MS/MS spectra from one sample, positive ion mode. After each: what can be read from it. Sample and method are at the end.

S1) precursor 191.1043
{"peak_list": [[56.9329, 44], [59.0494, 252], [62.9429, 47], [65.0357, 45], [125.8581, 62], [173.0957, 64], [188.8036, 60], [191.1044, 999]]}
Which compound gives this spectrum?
Best ion formula, uncertain: C10H16NaO2+. This scan alone may not settle the call. tR 347 s.
Fragment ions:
- 191.1044 C10H16NaO2+ precursor
- 59.0494 C3H7O+

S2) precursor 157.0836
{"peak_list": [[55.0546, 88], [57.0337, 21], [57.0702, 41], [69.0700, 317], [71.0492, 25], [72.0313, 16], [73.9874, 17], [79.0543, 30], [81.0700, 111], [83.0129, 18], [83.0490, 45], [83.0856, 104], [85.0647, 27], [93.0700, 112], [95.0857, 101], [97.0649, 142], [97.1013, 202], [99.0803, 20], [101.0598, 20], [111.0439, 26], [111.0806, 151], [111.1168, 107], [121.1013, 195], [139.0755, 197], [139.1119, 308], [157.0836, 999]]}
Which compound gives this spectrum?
C6H14NaO3+; most likely C6H14O3 as [M+Na]+. No structure assigned. tR 345 s.

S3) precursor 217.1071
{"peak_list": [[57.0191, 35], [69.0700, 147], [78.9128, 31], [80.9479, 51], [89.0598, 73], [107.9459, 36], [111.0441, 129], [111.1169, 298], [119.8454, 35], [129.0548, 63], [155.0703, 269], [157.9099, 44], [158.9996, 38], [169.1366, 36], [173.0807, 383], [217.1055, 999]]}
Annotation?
Tentative formulas, best first: C10H17O5+ (score 0.76, explains 65%). If right, neutral C10H16O5, [M+H]+. Assuming C10H17O5+: peaks explained: 173.0807 C8H13O4+, 155.0703 C8H11O3+, 129.0548 C6H9O3+, 111.1169 C8H15+, 111.0441 C6H7O2+, 89.0598 C4H9O2+, 69.0700 C5H9+. tR 348 s.

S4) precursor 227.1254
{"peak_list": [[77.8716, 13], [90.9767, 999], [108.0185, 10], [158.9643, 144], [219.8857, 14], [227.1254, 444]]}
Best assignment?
Composition C10H20NaO4+; not identified further. Another ion of the same compound would help confirm this. Some main peaks are unassigned, so the spectrum may be mixed. tR 347 s.

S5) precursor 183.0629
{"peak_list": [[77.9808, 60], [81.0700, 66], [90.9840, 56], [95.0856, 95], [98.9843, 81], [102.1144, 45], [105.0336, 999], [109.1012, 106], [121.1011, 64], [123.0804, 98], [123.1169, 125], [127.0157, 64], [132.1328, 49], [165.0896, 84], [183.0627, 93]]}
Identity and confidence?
Best ion formula, uncertain: C7H12NaO4+. tR 341 s.
Fragment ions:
- 183.0627 C7H12NaO4+ precursor
- 105.0336 C7H5O+ (H7NaO3 lost)
- 81.0700 C6H9+
Possible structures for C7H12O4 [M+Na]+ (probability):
- 3,3-Dimethylglutaric acid, CC(C)(CC(=O)O)CC(=O)O: 0.08
- 2,2-dimethylglutaric acid, CC(C)(CCC(=O)O)C(=O)O: 0.06
- other: 0.86

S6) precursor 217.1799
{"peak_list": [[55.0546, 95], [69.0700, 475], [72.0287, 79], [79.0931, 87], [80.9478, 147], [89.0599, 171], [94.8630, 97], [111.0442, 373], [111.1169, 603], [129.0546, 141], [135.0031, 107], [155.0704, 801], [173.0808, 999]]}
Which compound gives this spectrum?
C12H25O3+; most likely C12H24O3 as [M+H]+. No structure assigned. tR 346 s.

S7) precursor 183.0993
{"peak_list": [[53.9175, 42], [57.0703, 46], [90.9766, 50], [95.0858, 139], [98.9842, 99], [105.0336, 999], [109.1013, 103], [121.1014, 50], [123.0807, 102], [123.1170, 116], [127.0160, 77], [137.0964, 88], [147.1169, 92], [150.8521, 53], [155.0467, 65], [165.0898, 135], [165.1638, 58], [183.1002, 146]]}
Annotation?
Best ion formula, uncertain: C8H16NaO3+. tR 342 s.

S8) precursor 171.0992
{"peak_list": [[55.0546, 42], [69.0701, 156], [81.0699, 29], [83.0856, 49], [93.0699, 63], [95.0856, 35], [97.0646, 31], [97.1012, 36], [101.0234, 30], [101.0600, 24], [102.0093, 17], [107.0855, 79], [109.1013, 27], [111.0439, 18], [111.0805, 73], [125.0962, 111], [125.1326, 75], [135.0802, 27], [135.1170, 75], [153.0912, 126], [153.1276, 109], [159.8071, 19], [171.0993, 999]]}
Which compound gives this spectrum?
Fragments with one fitting formula: 111.0439 C6H7O2+, 101.0600 C5H9O2+, 97.0646 C6H9O+. tR 344 s.

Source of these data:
Method: laboratory 24
Run type: pooled QC
Data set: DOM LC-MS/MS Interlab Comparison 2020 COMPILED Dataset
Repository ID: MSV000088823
